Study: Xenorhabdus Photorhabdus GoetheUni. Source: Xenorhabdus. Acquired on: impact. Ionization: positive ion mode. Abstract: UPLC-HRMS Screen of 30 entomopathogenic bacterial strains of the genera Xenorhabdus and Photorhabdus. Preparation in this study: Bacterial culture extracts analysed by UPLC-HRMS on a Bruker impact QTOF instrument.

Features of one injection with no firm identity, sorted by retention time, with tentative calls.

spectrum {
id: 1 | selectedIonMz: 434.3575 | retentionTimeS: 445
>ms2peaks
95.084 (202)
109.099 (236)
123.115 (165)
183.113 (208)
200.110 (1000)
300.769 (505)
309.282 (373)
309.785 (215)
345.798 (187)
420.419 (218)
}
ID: Unknown.

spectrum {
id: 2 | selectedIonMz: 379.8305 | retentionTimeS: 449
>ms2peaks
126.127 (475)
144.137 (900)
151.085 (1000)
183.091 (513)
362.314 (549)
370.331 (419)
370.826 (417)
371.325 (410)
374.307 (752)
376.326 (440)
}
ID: Low-mass fragments fit 126.127 C8H16N+.

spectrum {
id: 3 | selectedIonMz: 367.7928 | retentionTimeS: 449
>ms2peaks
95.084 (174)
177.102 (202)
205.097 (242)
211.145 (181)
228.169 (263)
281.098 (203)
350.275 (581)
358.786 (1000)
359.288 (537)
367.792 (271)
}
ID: No confident match or formula.

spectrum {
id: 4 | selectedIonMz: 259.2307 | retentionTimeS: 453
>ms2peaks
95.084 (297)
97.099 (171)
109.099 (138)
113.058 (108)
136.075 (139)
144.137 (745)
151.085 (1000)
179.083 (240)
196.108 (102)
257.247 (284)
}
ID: Unknown.

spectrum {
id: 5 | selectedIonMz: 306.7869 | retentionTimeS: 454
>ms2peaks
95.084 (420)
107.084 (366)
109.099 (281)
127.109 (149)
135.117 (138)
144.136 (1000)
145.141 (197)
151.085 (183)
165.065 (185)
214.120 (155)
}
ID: Unassigned.

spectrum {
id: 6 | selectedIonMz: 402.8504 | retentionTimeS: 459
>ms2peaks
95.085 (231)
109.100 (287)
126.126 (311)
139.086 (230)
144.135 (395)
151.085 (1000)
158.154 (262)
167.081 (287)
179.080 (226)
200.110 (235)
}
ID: Low-mass fragments fit 158.154 C9H20NO+, 126.126 C8H16N+.

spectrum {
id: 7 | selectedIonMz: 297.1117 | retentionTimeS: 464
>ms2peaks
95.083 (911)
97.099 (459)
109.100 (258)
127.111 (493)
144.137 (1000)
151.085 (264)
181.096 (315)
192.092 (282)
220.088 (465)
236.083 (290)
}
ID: The ion is C18H17O4+. A better scan would help confirm this.

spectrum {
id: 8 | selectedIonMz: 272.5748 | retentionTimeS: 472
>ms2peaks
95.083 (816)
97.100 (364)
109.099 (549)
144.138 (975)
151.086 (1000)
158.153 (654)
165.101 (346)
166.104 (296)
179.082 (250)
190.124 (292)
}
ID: No annotation.

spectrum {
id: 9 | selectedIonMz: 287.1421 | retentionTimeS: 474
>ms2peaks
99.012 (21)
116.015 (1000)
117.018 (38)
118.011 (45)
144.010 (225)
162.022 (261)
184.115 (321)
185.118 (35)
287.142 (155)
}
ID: Tentative formulas, best first: C13H23N2O3S+ (82% of fragment height).

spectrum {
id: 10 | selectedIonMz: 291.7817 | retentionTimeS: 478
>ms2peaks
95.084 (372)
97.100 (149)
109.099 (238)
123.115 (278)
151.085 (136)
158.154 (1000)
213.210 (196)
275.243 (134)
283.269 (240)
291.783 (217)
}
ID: Not annotated.

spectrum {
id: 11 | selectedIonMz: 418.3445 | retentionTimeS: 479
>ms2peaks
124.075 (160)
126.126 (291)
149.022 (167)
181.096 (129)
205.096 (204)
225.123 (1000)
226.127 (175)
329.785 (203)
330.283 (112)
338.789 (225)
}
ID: Low-mass fragments fit 126.126 C8H16N+.

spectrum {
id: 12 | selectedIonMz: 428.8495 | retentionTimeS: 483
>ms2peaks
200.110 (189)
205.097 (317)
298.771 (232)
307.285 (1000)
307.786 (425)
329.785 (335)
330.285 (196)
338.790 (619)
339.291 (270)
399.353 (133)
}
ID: Unassigned.

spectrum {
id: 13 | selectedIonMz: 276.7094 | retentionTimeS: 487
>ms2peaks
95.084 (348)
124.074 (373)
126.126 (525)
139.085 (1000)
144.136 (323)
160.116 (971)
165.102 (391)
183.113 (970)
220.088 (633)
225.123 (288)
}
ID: No annotation.

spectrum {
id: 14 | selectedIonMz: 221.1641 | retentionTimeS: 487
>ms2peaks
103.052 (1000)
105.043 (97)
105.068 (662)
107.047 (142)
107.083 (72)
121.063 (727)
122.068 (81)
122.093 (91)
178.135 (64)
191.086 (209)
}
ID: Tentative composition C13H21N2O+. (p = 0.73).
Peak formulas, by exact mass: 103.052 = C8H7+; 105.043 = C6H5N2+; 105.068 = C8H9+; 107.047 = C7H7O+; 107.083 = C8H11+; 121.063 = C8H9O+

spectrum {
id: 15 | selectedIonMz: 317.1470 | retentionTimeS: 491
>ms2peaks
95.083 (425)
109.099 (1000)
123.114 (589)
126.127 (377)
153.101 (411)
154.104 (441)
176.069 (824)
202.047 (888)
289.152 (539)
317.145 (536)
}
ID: Tentative formulas, best first: C17H21N2O4+ (78% of fragment height). Neutral losses: CO to 289.152. Low-mass fragments fit 126.127 C8H16N+.

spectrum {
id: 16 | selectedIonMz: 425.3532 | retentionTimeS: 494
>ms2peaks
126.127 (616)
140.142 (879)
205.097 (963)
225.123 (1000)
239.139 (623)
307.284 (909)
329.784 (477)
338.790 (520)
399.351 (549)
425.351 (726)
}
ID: Low-mass fragments fit 140.142 C9H18N+, 126.127 C8H16N+.

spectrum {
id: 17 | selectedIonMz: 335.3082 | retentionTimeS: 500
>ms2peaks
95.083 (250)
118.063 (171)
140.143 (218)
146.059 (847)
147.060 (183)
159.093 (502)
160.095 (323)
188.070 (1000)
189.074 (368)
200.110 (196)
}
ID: Low-mass fragments fit 140.143 C9H18N+.

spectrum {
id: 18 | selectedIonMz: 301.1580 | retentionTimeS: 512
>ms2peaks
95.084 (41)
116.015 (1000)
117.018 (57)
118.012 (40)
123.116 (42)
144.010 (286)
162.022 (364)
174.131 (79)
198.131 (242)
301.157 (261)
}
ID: Tentative formulas, best first: C14H25N2O3S+ (87% of fragment height).

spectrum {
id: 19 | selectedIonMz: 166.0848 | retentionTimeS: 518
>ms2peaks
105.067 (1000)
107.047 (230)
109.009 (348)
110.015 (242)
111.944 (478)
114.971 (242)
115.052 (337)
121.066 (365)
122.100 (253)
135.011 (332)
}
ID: Tentative composition C9H12NO2+. Much of the strong signal is not assigned to this ion.

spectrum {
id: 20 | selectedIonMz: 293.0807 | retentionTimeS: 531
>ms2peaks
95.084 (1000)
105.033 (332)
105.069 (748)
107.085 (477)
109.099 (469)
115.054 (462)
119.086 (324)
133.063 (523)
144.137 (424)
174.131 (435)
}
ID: The ion is C18H13O4+. A better scan would help confirm this. Much of the strong signal is not assigned to this ion.

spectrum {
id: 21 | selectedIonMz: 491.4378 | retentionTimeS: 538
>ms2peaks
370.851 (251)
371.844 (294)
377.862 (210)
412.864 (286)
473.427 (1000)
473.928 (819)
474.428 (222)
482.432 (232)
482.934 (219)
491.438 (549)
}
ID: Neutral losses: H2O to 473.427.

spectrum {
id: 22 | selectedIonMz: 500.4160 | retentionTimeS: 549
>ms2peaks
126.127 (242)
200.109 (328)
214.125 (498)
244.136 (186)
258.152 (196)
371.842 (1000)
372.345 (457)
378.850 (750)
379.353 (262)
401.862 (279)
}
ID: Low-mass fragments fit 126.127 C8H16N+.

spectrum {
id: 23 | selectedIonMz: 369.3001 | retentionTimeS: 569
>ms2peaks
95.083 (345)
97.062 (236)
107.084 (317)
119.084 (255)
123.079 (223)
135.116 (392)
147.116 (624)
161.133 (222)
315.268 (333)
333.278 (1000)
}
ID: Tentative composition C22H41O4+. (p = 0.80).
Peak formulas, by exact mass: 95.083 = C7H11+; 97.062 = C6H9O+; 107.084 = C8H11+; 119.084 = C9H11+; 123.079 = C8H11O+; 135.116 = C10H15+; 147.116 = C11H15+; 161.133 = C12H17+; 315.268 = C22H35O+ loss of 3 H2O; 333.278 = C22H37O2+ loss of 2 H2O

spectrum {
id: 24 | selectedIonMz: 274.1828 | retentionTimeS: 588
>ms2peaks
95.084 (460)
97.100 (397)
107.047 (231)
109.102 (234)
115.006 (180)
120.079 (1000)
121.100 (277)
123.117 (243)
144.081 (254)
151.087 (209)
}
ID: Tentative formulas, best first: C14H28NO2S+ (75% of fragment height). Low-mass fragments fit 123.117 C9H15+, 109.102 C8H13+, 97.100 C7H13+.

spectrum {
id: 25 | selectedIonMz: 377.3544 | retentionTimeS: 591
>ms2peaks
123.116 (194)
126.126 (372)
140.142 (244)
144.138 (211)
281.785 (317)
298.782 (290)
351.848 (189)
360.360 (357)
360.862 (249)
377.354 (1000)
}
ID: Low-mass fragments fit 140.142 C9H18N+, 126.126 C8H16N+.

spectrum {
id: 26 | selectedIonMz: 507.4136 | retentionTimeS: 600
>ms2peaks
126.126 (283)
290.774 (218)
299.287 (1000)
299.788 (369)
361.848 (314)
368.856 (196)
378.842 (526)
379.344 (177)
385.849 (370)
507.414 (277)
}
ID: Low-mass fragments fit 126.126 C8H16N+.

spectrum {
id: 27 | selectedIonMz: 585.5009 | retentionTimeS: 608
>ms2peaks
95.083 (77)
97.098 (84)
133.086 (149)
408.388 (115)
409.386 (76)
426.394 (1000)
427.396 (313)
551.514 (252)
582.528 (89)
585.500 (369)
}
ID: Neutral losses: H2S to 551.514.

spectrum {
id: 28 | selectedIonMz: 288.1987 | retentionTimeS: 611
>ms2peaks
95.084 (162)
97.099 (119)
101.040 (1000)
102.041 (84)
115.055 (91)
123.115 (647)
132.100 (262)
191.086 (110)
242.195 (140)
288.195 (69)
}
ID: Tentative formulas, best first: C15H30NO2S+ (69% of fragment height). Top candidate: [M+H]+ of C15H29NO2S. Under C15H30NO2S+: main product ions: 132.100 C6H14NO2+, 123.115 C9H15+, 115.055 C6H11S+, 101.040 C5H9S+, 97.099 C7H13+, 95.084 C7H11+.

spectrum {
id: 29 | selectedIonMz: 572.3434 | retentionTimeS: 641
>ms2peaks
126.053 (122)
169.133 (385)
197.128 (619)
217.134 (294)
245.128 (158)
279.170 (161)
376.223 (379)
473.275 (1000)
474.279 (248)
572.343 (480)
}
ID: Tentatively CC(C)CC(NC(=O)C(Cc1ccccc1)NC(=O)C1CCCN1C(=O)C1CCCN1C(=O)C(N)C(C)C)C(=O)O or a related isomer (C30H45N5O6, [M+H]+). (p = 0.52).
Ranked candidates for C30H45N5O6 [M+H]+: 0.21 CC(C)CC(NC(=O)C(Cc1ccccc1)NC(=O)C1CCCN1C(=O)C1CCCN1C(=O)C(N)C(C)C)C(=O)O; 0.03 CCC(C)C(NC(=O)C(Cc1ccccc1)NC(=O)C1CCCN1C(=O)C1CCCN1C(=O)C(N)C(C)C)C(=O)O (in silico); 0.76 something else
Peak formulas, by exact mass: 126.053 = C6H8NO2+; 169.133 = C9H17N2O+; 197.128 = C10H17N2O2+; 217.134 = C13H17N2O+; 473.275 = C25H37N4O5+ loss of C5H9NO; 572.343 = C30H46N5O6+ precursor

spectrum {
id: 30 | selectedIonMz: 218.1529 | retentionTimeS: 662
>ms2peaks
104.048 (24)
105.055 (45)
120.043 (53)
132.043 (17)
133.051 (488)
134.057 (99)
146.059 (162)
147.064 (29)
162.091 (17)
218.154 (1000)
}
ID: [M+H]+ of C14H19NO; best candidate, uncertain: 2-heptyl-1,3-benzoxazole, CCCCCCCc1nc2ccccc2o1. (p = 0.54).
Ranked candidates for C14H19NO [M+H]+: 0.54 2-heptyl-1,3-benzoxazole, CCCCCCCc1nc2ccccc2o1; 0.46 something else
Peak formulas, by exact mass: 104.048 = C7H6N+; 120.043 = C7H6NO+ loss of C7H14; 134.057 = C8H8NO+ loss of C6H12; 146.059 = C9H8NO+ loss of C5H12; 218.154 = C14H20NO+ precursor

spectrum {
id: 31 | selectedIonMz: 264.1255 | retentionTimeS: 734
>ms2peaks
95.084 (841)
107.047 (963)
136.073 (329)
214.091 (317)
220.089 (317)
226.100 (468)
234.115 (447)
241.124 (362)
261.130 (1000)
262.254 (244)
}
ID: Neutral losses: CH2O to 234.115.
